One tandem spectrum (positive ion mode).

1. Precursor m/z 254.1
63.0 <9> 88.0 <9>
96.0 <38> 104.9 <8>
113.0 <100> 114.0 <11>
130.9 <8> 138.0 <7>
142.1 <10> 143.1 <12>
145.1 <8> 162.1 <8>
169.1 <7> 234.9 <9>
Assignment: Tentatively Navuridine, [N-]=[N+]=NC1CC(n2ccc(=O)[nH]c2=O)OC1CO (C9H11N5O4, [M+H]+). Estimated probability 0.58. Retention time: 2.9 min.

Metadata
MS platform: maXis
Extract: methanol
Run type: standard
Dose: 10 µM
Project: NIH Pharmacologically Active Library
